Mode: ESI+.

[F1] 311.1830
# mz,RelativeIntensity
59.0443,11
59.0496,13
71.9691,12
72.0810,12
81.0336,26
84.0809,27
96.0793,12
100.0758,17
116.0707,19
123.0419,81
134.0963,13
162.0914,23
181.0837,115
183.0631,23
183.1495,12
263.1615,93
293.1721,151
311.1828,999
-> Mass differences fit H2O to 293.1721. Small ions: 134.0963 C9H12N+, 116.0707 C5H10NO2+, 100.0758 C5H10NO+, 84.0809 C5H10N+, 81.0336 C5H5O+, 72.0810 C4H10N+, 59.0496 C3H7O+. Retention time: 2.5 min.

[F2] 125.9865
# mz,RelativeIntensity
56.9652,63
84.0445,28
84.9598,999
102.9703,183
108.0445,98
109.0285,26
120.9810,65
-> Reads as calcium adduct ion (CaC3H4NO2+). Retention time: 2.5 min.

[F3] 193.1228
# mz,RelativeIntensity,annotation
58.0656,224,
89.0598,406,
105.0700,211,C8H9+ (C4H8O2 lost)
107.0857,191,C8H11+ (C4H6O2 lost)
119.0495,142,C8H7O+ (C4H10O lost)
128.0195,101,
130.0169,118,
131.0860,126,C10H11+ (C2H6O2 lost)
133.1014,999,C10H13+ (C2H4O2 lost)
135.0444,507,C8H7O2+ (C4H10 lost)
135.1169,138,C10H15+ (C2H2O2 lost)
146.0602,267,
147.1171,489,C11H15+ (CH2O2 lost)
149.0600,247,C9H9O2+ (C3H8 lost)
149.0960,101,C10H13O+ (C2H4O lost)
170.9732,230,
175.1120,152,C12H15O+ (H2O lost)
193.1228,179,C12H17O2+ (precursor)
-> Ion C12H17O2+, likely [M+H]+ of C12H16O2; structure open. Retention time: 2.5 min.

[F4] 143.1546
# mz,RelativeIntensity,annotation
72.0810,183,C4H10N+ (C4H9N lost)
84.9598,784,
85.0761,113,C4H9N2+ (C4H10 lost)
97.0077,53,
97.0649,37,
98.0602,52,
98.0965,54,C6H12N+ (C2H7N lost)
100.1121,656,C6H14N+ (C2H5N lost)
101.1156,45,
102.0132,46,
102.9703,110,
114.1154,999,
115.1187,66,
120.0238,286,
120.9811,48,
121.9663,43,
122.0194,45,
143.1545,155,C8H19N2+ (precursor)
-> Ion C8H19N2+, likely [M+H]+ of C8H18N2; structure open. Retention time: 2.6 min.

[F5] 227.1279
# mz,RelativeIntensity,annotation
90.9767,533,
93.0700,151,C7H9+
100.1121,767,
105.0701,176,C8H9+
107.0857,226,C8H11+
109.0650,217,C7H9O+
121.1014,999,C9H13+
123.0805,326,C8H11O+
133.1014,371,C10H13+ (C2H6O4 lost)
139.1124,138,C9H15O+ (C3H4O3 lost)
149.0963,196,C10H13O+ (C2H6O3 lost)
151.1121,254,C10H15O+ (C2H4O3 lost)
163.1119,268,C11H15O+ (CH2O2 + H2O lost)
167.1072,259,C10H15O2+ (C2H4O2 lost)
181.1227,180,C11H17O2+ (CH2O2 lost)
191.1070,258,C12H15O2+ (2 H2O lost)
193.1227,255,
211.1331,211,
-> Ion C12H19O4+, likely [M+H]+ of C12H18O4; structure open. Retention time: 2.6 min.

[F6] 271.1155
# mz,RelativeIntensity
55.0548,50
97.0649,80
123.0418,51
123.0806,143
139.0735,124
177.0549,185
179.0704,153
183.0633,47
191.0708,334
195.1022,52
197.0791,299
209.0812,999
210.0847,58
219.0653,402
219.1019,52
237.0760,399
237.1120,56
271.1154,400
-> Tentative composition C11H20NaO6+. This scan alone may not settle the call. Retention time: 2.6 min.

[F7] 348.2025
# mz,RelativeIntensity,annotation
70.0655,98,
72.0812,94,
74.0967,123,
84.0810,240,
86.0965,85,
97.0650,233,C6H9O+
99.0442,115,C5H7O2+
101.0598,227,C5H9O2+
109.0649,475,C7H9O+
115.0757,101,C6H11O2+
116.0708,158,
123.0807,226,C8H11O+
125.0599,96,C7H9O2+
131.0707,182,C6H11O3+
141.0915,81,C8H13O2+
169.0861,999,C9H13O3+
170.0893,116,
344.0157,77,
-> Tentative composition C16H30NO7+. Retention time: 2.6 min.

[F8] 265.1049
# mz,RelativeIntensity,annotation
55.0548,22,C4H7+
59.0496,52,C3H7O+
69.0702,9,C5H9+
71.0494,14,C4H7O+
72.0811,16,
85.0649,15,C5H9O+
99.0441,24,C5H7O2+
101.0598,93,C5H9O2+
121.1015,73,C9H13+
123.0807,165,C8H11O+
138.9936,10,
144.0810,43,
165.0913,15,C10H13O2+
211.9793,10,
218.9835,11,
219.1492,12,
248.1286,11,
265.1047,999,C12H18NaO5+ (precursor)
-> Tentative composition C12H18NaO5+. Another ion of the same compound would help confirm this. Retention time: 2.6 min.

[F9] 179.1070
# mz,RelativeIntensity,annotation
89.0597,43,
91.0543,229,C7H7+ (C4H8O2 lost)
105.0701,78,C8H9+ (C3H6O2 lost)
111.9686,185,
117.0700,50,C9H9+ (C2H6O2 lost)
119.0858,999,C9H11+ (C2H4O2 lost)
120.0890,108,
121.0650,56,C8H9O+ (C3H6O lost)
121.1014,81,C9H13+ (C2H2O2 lost)
123.0806,166,C8H11O+ (C3H4O lost)
129.9794,37,
133.1015,329,C10H13+ (CH2O2 lost)
137.0963,149,C9H13O+ (C2H2O lost)
139.9634,35,
161.0961,136,C11H13O+ (H2O lost)
163.1329,38,
174.9852,47,
179.1071,212,C11H15O2+ (precursor)
-> Ion C11H15O2+, likely [M+H]+ of C11H14O2; structure open. Retention time: 2.7 min.

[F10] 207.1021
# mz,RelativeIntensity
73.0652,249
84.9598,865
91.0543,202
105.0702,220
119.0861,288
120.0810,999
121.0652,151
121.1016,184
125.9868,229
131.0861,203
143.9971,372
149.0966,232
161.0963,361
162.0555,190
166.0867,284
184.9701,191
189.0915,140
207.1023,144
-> Mass differences fit H2O to 189.0915, CH2O2 to 161.0963, C3H2O3 to 121.1016. Small ions: 166.0867 C9H12NO2+, 149.0966 C10H13O+, 131.0861 C10H11+, 121.1016 C9H13+, 121.0652 C8H9O+, 119.0861 C9H11+, 105.0702 C8H9+, 91.0543 C7H7+, 73.0652 C4H9O+. Retention time: 2.7 min.

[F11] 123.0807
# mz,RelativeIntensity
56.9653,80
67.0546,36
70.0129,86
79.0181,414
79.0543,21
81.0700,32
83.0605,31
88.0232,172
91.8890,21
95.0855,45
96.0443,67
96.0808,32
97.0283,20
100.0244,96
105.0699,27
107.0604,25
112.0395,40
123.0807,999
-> Ion C8H11O+, likely [M+H]+ of C8H10O; structure open. Retention time: 2.7 min.

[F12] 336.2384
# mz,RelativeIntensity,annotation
59.0496,148,C3H7O+
70.0654,85,
83.0492,115,C5H7O+
86.0965,100,
95.0856,321,C7H11+
97.0649,790,C6H9O+
98.0727,259,
99.0441,246,C5H7O2+
101.0599,675,C5H9O2+
109.0650,124,C7H9O+
109.1014,90,C8H13+
115.0756,420,C6H11O2+
121.1013,220,C9H13+
123.0806,999,C8H11O+
141.0916,151,C8H13O2+
143.1182,97,
165.0912,72,C10H13O2+
169.0862,105,C9H13O3+
-> Ion C16H34NO6+, likely [M+NH4]+ of C16H30O6; structure open. Retention time: 2.8 min.

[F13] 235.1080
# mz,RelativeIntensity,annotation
90.9765,32,
111.0441,23,
113.0599,316,C6H9O2+
123.0806,30,C8H11O+
130.9073,22,
133.0399,23,
147.0919,112,C9H11N2+ (C3H4O3 lost)
155.1070,34,
161.1070,31,C10H13N2+ (C2H2O3 lost)
173.0712,46,C10H9N2O+ (C2H6O2 lost)
174.9192,22,
189.1024,126,C11H13N2O+ (CH2O2 lost)
191.0819,462,C10H11N2O2+ (C2H4O lost)
192.0850,49,
217.0973,747,C12H13N2O2+ (H2O lost)
218.1012,97,
219.1029,22,
235.1077,999,C12H15N2O3+ (precursor)
-> Tentatively 4-(2-hydroxyethyl)-6,7-dimethyl-1H-quinoxaline-2,3-dione, Cc1cc2[nH]c(=O)c(=O)n(CCO)c2cc1C (C12H14N2O3, [M+H]+). Retention time: 2.8 min.
Structure candidates for C12H14N2O3 [M+H]+, most likely first: 4-(2-hydroxyethyl)-6,7-dimethyl-1H-quinoxaline-2,3-dione, Cc1cc2[nH]c(=O)c(=O)n(CCO)c2cc1C (0.53) | something else (0.47)

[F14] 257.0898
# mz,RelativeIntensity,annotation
74.0967,28,
89.0597,40,
97.0647,43,C6H9O+
105.0698,27,C8H9+
113.0599,175,C6H9O2+
123.0806,39,C8H11O+
125.0597,33,C7H9O2+
127.0399,28,C6H7O3+
133.0862,34,
135.0808,29,C9H11O+
149.0963,27,C10H13O+
152.9186,28,
179.1068,42,
181.0859,49,C10H13O3+ (C2HN2Na lost)
223.0964,60,
236.0489,29,
241.1070,37,
257.0897,999,C12H14N2NaO3+ (precursor)
-> Tentatively 4-(2-hydroxyethyl)-6,7-dimethyl-1H-quinoxaline-2,3-dione, Cc1cc2[nH]c(=O)c(=O)n(CCO)c2cc1C (C12H14N2O3, [M+Na]+). Another ion of the same compound would help confirm this. Retention time: 2.8 min.

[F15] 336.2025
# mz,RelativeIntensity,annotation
57.0340,94,C3H5O+
59.0496,132,C3H7O+
83.0492,93,C5H7O+
95.0857,293,C7H11+
97.0649,950,C6H9O+
98.0727,137,
99.0441,362,C5H7O2+
101.0598,773,C5H9O2+
109.0649,216,C7H9O+
111.0443,113,C6H7O2+
115.0755,465,C6H11O2+
121.1013,176,C9H13+
123.0807,999,C8H11O+
137.0965,123,C9H13O+
141.0914,103,C8H13O2+
157.0860,105,C8H13O3+
165.0911,84,C10H13O2+
169.0860,136,C9H13O3+
-> Ion C15H30NO7+, likely [M+NH4]+ of C15H26O7; structure open. Retention time: 2.8 min.

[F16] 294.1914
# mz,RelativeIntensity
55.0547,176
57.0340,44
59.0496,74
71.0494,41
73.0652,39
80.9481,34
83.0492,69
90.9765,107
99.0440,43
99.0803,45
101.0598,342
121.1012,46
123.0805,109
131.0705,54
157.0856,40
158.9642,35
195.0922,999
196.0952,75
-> The ion is C13H28NO6+. This scan alone may not settle the call. Some main peaks are unassigned, so the spectrum may be mixed. Retention time: 2.8 min.

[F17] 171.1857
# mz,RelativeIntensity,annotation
72.0447,52,
72.0811,95,C4H10N+ (C6H13N lost)
86.0965,43,C5H12N+ (C5H11N lost)
88.9526,63,
89.0710,73,
89.9400,33,
100.1122,999,C6H14N+ (C4H9N lost)
101.1157,55,
111.0806,81,
113.1076,124,C6H13N2+ (C4H10 lost)
128.1437,60,C8H18N+ (C2H5N lost)
130.9666,72,
142.1468,474,
143.1502,31,
148.9772,111,
149.9406,42,
150.0145,37,
171.1858,92,C10H23N2+ (precursor)
-> Ion C10H23N2+, likely [M+H]+ of C10H22N2; structure open. Retention time: 2.8 min.
Structure candidates for C10H22N2 [M+H]+, most likely first: N,N,N',N'-tetraethylethene-1,2-diamine, CCN(C=CN(CC)CC)CC (0.17) | something else (0.83)

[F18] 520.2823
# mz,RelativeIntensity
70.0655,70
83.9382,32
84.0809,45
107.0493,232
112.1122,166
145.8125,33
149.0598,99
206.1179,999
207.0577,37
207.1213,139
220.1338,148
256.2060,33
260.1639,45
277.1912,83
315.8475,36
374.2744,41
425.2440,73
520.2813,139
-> Small ions: 112.1122 C7H14N+, 107.0493 C7H7O+, 70.0655 C4H8N+. Retention time: 2.8 min.

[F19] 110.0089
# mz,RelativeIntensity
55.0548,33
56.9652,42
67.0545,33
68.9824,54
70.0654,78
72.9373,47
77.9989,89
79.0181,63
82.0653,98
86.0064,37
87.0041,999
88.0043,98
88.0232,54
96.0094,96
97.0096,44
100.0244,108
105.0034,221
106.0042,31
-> Reads as magnesium adduct ion (MgC3H4NO2+). Retention time: 2.9 min.

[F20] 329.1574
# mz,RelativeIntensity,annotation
74.0967,759,
80.0235,140,
95.0469,138,C4H8NaO+
101.0598,99,C5H9O2+
123.0418,684,C5H8NaO2+
123.0807,114,C8H11O+
137.0576,562,C6H10NaO2+
138.0655,102,
149.0598,143,C9H9O2+
165.0524,107,C7H10NaO3+
181.0838,374,C8H14NaO3+
183.0633,550,C7H12NaO4+
184.0432,717,
197.0787,310,C8H14NaO4+
197.1155,165,C9H18NaO3+
255.1204,753,C11H20NaO5+ (C3H6O2 lost)
256.1240,112,
329.1582,999,C14H26NaO7+ (precursor)
-> Ion C14H26NaO7+, likely [M+Na]+ of C14H26O7; structure open. Retention time: 2.9 min.

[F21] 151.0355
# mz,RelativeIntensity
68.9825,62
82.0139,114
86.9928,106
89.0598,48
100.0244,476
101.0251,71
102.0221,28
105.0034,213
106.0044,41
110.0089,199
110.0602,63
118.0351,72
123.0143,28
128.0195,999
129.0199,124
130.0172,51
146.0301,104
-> Reads as magnesium adduct ion (MgC5H7N2O2+). Retention time: 2.9 min.

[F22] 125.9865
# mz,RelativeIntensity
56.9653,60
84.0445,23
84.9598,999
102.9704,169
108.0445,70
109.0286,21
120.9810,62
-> Reads as calcium adduct ion (CaC3H4NO2+). Retention time: 2.9 min.

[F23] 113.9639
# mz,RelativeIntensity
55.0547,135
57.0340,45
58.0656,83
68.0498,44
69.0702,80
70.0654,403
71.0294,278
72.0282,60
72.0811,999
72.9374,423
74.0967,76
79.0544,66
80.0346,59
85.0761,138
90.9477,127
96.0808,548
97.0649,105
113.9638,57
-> Unknown. Retention time: 2.9 min.

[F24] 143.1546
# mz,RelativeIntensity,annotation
72.0811,219,C4H10N+ (C4H9N lost)
84.9598,575,
85.0761,91,C4H9N2+ (C4H10 lost)
97.0078,35,
98.0601,57,
98.0965,54,C6H12N+ (C2H7N lost)
100.1121,657,C6H14N+ (C2H5N lost)
101.0710,32,
101.1156,50,
102.0132,27,
102.9704,105,
114.1154,999,
115.1187,71,
120.0238,203,
120.9809,29,
121.9664,77,
122.0194,38,
143.1546,151,C8H19N2+ (precursor)
-> Ion C8H19N2+, likely [M+H]+ of C8H18N2; structure open. Retention time: 2.9 min.

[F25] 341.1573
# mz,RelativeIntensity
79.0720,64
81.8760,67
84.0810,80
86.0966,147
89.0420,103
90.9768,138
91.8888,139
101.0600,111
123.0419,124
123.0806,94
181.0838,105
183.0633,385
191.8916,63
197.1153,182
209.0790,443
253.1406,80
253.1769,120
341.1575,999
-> Small ions: 123.0806 C8H11O+, 101.0600 C5H9O2+, 86.0966 C5H12N+, 84.0810 C5H10N+. Retention time: 2.9 min.

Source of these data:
Source: Mus musculus
Instrument: Q Exactive
This injection: material: feces
Title: Mono-Colonized GF Reporter Mice
